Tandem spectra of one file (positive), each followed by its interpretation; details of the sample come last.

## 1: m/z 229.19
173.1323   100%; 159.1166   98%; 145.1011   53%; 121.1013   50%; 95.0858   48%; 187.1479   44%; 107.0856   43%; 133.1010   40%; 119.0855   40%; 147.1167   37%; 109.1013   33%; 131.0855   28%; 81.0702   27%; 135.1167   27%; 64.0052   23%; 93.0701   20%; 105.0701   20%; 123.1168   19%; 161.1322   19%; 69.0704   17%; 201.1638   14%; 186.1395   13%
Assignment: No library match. No formula scored well. Low-mass fragments fit 109.1013 C8H13+, 95.0858 C7H11+, 81.0702 C6H9+, 69.0704 C5H9+. Elutes at 478 s.

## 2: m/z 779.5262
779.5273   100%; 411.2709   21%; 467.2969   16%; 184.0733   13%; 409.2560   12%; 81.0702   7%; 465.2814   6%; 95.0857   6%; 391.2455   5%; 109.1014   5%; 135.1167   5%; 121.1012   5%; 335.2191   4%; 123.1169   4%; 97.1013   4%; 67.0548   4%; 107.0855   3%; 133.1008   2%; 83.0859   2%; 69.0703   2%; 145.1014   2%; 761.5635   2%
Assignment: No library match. No formula scored well. Low-mass fragments fit 109.1014 C8H13+, 107.0855 C8H11+, 97.1013 C7H13+, 95.0857 C7H11+, 83.0859 C6H11+, 81.0702 C6H9+, 69.0703 C5H9+, 67.0548 C5H7+. Elutes at 463 s.

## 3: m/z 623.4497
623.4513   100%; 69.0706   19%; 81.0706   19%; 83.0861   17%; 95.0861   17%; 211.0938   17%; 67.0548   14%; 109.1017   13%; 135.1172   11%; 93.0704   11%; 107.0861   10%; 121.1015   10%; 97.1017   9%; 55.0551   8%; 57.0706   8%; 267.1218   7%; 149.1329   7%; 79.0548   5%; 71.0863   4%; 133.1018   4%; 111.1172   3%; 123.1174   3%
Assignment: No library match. No formula scored well. Low-mass fragments fit 111.1172 C8H15+, 109.1017 C8H13+, 107.0861 C8H11+, 97.1017 C7H13+, 95.0861 C7H11+, 93.0704 C7H9+, 83.0861 C6H11+, 81.0706 C6H9+, 79.0548 C6H7+, 71.0863 C5H11+, 69.0706 C5H9+, 67.0548 C5H7+, 57.0706 C4H9+. Elutes at 467 s.

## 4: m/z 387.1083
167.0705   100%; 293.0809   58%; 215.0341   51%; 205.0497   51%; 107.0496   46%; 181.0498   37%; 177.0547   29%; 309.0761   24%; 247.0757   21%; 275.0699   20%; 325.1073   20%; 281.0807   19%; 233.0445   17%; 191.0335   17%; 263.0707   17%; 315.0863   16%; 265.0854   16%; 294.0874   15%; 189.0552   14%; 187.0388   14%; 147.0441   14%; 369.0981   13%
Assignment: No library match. No formula scored well. Low-mass fragments fit 107.0496 C7H7O+. Elutes at 463 s.

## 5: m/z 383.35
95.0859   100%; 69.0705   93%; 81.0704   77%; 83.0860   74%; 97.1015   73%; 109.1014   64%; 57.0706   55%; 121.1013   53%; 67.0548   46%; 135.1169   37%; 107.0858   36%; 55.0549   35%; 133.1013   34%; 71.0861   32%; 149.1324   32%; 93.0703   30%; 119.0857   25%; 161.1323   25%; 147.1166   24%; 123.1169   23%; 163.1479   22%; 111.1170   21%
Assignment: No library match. No formula scored well. Low-mass fragments fit 119.0857 C9H11+, 111.1170 C8H15+, 109.1014 C8H13+, 107.0858 C8H11+, 97.1015 C7H13+, 95.0859 C7H11+, 93.0703 C7H9+, 83.0860 C6H11+, 81.0704 C6H9+, 71.0861 C5H11+, 69.0705 C5H9+, 67.0548 C5H7+, 57.0706 C4H9+, 55.0549 C4H7+. Elutes at 474 s.

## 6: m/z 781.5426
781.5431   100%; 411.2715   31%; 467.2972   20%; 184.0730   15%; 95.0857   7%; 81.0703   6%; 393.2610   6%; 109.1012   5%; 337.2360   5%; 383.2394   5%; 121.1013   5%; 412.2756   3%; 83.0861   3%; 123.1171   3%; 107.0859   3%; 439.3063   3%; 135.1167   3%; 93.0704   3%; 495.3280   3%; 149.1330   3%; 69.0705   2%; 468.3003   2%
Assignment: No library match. No formula scored well. Low-mass fragments fit 109.1012 C8H13+, 107.0859 C8H11+, 95.0857 C7H11+, 93.0704 C7H9+, 83.0861 C6H11+, 81.0703 C6H9+, 69.0705 C5H9+. Elutes at 478 s.

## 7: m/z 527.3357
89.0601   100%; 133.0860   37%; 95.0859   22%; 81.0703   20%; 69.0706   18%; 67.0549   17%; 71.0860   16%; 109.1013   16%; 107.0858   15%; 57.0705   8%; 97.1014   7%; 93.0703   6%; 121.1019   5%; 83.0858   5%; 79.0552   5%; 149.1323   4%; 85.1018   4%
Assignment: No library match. No formula scored well. Low-mass fragments fit 109.1013 C8H13+, 107.0858 C8H11+, 97.1014 C7H13+, 95.0859 C7H11+, 93.0703 C7H9+, 89.0601 C4H9O2+, 81.0703 C6H9+, 71.0860 C5H11+, 69.0706 C5H9+, 67.0549 C5H7+, 57.0705 C4H9+. Elutes at 474 s.

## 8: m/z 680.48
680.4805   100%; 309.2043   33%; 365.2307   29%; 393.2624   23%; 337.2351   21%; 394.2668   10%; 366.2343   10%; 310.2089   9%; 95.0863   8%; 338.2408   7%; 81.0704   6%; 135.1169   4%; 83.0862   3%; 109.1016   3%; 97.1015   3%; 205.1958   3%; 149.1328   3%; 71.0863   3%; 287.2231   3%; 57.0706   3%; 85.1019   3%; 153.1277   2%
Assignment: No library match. No formula scored well. Low-mass fragments fit 153.1277 C10H17O+, 109.1016 C8H13+, 97.1015 C7H13+, 95.0863 C7H11+, 85.1019 C6H13+, 83.0862 C6H11+, 81.0704 C6H9+, 71.0863 C5H11+, 57.0706 C4H9+. Elutes at 466 s.

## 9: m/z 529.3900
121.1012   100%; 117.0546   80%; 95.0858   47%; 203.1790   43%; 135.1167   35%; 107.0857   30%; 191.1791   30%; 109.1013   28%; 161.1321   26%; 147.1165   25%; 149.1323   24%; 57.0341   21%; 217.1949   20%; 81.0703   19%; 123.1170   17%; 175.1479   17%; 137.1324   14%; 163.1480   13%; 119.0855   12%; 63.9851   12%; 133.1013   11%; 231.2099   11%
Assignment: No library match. No formula scored well. Low-mass fragments fit 137.1324 C10H17+, 119.0855 C9H11+, 117.0546 C5H9O3+, 109.1013 C8H13+, 107.0857 C8H11+, 95.0858 C7H11+, 81.0703 C6H9+, 57.0341 C3H5O+. Elutes at 463 s.

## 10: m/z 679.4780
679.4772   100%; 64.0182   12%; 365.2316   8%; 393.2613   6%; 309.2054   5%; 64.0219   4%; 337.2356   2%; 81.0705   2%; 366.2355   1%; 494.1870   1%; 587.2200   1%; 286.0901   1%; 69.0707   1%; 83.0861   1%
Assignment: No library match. No formula scored well. Low-mass fragments fit 83.0861 C6H11+, 81.0705 C6H9+, 69.0707 C5H9+, 64.0182 C4H2N+. Elutes at 465 s.

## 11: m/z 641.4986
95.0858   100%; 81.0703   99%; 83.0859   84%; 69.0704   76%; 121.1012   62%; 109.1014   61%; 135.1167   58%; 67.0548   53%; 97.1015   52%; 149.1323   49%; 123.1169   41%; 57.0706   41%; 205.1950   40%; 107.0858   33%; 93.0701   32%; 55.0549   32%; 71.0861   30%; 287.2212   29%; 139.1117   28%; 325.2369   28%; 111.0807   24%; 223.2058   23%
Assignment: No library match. No formula scored well. Low-mass fragments fit 111.0807 C7H11O+, 109.1014 C8H13+, 107.0858 C8H11+, 97.1015 C7H13+, 95.0858 C7H11+, 93.0701 C7H9+, 83.0859 C6H11+, 81.0703 C6H9+, 71.0861 C5H11+, 69.0704 C5H9+, 67.0548 C5H7+, 57.0706 C4H9+, 55.0549 C4H7+. Elutes at 464 s.

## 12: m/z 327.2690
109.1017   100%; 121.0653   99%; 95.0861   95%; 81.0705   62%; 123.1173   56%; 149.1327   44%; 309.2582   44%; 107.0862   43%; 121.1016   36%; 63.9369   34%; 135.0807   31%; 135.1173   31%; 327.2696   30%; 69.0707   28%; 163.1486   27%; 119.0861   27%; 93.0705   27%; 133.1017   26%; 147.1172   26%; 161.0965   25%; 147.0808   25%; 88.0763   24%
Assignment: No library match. No formula scored well. Low-mass fragments fit 135.0807 C9H11O+, 121.0653 C8H9O+, 119.0861 C9H11+, 109.1017 C8H13+, 107.0862 C8H11+, 95.0861 C7H11+, 93.0705 C7H9+, 88.0763 C4H10NO+, 81.0705 C6H9+, 69.0707 C5H9+. Elutes at 467 s.

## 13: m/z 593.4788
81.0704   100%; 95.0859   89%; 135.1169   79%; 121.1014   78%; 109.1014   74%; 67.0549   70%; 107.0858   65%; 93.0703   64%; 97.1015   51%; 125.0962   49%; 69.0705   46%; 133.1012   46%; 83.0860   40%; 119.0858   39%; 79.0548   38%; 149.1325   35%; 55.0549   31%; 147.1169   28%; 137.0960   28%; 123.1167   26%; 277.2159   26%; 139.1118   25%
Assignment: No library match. No formula scored well. Low-mass fragments fit 139.1118 C9H15O+, 125.0962 C8H13O+, 119.0858 C9H11+, 109.1014 C8H13+, 107.0858 C8H11+, 97.1015 C7H13+, 95.0859 C7H11+, 93.0703 C7H9+, 83.0860 C6H11+, 81.0704 C6H9+, 79.0548 C6H7+, 69.0705 C5H9+, 67.0549 C5H7+, 55.0549 C4H7+. Elutes at 473 s.

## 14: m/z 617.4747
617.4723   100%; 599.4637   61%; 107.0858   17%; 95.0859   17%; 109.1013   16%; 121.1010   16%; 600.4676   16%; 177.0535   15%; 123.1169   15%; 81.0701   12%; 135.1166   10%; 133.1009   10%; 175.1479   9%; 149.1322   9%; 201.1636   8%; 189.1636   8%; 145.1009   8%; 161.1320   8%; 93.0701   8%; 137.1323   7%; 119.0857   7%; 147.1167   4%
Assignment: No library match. No formula scored well. Low-mass fragments fit 137.1323 C10H17+, 119.0857 C9H11+, 109.1013 C8H13+, 107.0858 C8H11+, 95.0859 C7H11+, 93.0701 C7H9+, 81.0701 C6H9+. Elutes at 464 s.

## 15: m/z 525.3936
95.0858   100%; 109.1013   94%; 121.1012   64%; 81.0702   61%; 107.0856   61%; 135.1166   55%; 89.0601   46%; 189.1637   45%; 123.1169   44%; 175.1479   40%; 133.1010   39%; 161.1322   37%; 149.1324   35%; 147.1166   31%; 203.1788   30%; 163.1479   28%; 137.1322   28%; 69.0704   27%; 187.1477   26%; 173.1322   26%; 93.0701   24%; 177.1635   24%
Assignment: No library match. No formula scored well. Low-mass fragments fit 137.1322 C10H17+, 109.1013 C8H13+, 107.0856 C8H11+, 95.0858 C7H11+, 93.0701 C7H9+, 89.0601 C4H9O2+, 81.0702 C6H9+, 69.0704 C5H9+. Elutes at 463 s.

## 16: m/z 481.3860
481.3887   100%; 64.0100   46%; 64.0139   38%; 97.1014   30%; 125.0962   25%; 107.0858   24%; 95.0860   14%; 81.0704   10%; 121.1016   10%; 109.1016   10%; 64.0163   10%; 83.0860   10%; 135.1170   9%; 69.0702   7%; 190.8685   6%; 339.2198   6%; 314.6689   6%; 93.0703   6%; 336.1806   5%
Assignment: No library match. No formula scored well. Low-mass fragments fit 125.0962 C8H13O+, 109.1016 C8H13+, 107.0858 C8H11+, 97.1014 C7H13+, 95.0860 C7H11+, 93.0703 C7H9+, 83.0860 C6H11+, 81.0704 C6H9+, 69.0702 C5H9+. Elutes at 475 s.

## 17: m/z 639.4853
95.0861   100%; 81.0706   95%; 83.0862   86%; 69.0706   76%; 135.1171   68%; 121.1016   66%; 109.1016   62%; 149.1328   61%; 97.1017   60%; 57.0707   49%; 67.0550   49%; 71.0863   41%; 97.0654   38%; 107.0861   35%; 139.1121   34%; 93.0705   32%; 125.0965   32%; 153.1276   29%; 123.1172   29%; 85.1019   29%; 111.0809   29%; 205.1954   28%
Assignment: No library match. No formula scored well. Low-mass fragments fit 153.1276 C10H17O+, 139.1121 C9H15O+, 125.0965 C8H13O+, 111.0809 C7H11O+, 109.1016 C8H13+, 107.0861 C8H11+, 97.1017 C7H13+, 97.0654 C6H9O+, 95.0861 C7H11+, 93.0705 C7H9+, 85.1019 C6H13+, 83.0862 C6H11+, 81.0706 C6H9+, 71.0863 C5H11+, 69.0706 C5H9+, 67.0550 C5H7+. Elutes at 465 s.

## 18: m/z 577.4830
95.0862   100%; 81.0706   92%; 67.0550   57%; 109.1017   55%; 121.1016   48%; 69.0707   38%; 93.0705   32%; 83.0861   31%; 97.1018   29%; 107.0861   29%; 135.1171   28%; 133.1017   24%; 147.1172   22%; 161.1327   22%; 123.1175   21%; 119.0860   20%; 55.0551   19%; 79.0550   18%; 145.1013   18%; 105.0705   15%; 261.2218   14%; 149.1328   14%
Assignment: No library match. No formula scored well. Low-mass fragments fit 119.0860 C9H11+, 109.1017 C8H13+, 107.0861 C8H11+, 105.0705 C8H9+, 97.1018 C7H13+, 95.0862 C7H11+, 93.0705 C7H9+, 83.0861 C6H11+, 81.0706 C6H9+, 79.0550 C6H7+, 69.0707 C5H9+, 67.0550 C5H7+. Elutes at 465 s.

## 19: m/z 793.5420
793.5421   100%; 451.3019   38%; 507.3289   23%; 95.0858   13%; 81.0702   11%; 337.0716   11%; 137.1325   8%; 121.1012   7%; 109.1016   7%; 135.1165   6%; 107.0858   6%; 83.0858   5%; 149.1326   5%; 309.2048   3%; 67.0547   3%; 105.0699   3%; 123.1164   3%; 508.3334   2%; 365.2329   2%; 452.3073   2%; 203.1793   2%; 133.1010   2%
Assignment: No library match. No formula scored well. Low-mass fragments fit 137.1325 C10H17+, 109.1016 C8H13+, 107.0858 C8H11+, 105.0699 C8H9+, 95.0858 C7H11+, 83.0858 C6H11+, 81.0702 C6H9+, 67.0547 C5H7+. Elutes at 479 s.

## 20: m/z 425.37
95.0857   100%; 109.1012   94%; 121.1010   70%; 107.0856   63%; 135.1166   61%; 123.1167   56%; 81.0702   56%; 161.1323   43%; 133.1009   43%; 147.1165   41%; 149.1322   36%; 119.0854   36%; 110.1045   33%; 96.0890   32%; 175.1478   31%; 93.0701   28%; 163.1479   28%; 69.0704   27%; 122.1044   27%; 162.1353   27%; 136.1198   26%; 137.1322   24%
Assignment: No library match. No formula scored well. Low-mass fragments fit 137.1322 C10H17+, 119.0854 C9H11+, 109.1012 C8H13+, 107.0856 C8H11+, 95.0857 C7H11+, 93.0701 C7H9+, 81.0702 C6H9+, 69.0704 C5H9+. Elutes at 479 s.

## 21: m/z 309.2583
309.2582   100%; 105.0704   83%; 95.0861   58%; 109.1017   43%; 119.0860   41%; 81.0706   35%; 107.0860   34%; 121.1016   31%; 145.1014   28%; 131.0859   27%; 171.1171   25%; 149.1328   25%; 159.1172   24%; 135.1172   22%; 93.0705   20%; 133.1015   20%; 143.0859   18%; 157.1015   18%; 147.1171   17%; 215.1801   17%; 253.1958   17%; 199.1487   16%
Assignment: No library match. No formula scored well. Low-mass fragments fit 171.1171 C13H15+, 157.1015 C12H13+, 143.0859 C11H11+, 131.0859 C10H11+, 119.0860 C9H11+, 109.1017 C8H13+, 107.0860 C8H11+, 105.0704 C8H9+, 95.0861 C7H11+, 93.0705 C7H9+, 81.0706 C6H9+. Elutes at 466 s.

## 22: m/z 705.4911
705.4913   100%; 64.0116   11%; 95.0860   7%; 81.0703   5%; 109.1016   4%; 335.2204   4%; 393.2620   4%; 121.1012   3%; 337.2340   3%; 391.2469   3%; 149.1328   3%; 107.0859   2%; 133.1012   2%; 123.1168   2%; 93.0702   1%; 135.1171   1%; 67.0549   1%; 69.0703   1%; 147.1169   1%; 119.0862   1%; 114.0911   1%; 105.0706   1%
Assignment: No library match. No formula scored well. Low-mass fragments fit 119.0862 C9H11+, 109.1016 C8H13+, 107.0859 C8H11+, 105.0706 C8H9+, 95.0860 C7H11+, 93.0702 C7H9+, 81.0703 C6H9+, 69.0703 C5H9+, 67.0549 C5H7+. Elutes at 474 s.

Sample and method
Organism or sample type: Euphorbiaceae
Mass spectrometer: Q-Exactive Plus
Preparation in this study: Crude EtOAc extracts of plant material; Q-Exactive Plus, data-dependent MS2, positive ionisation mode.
Run details: extract: ethyl acetate; material: plant crude extract; method: Q-Exactive Plus, ddMS2, positive mode; setting: New Caledonia
Study: New Caledonian Euphorbiaceae part1
Tags: euphorbiaceae, new-caledonia
Repository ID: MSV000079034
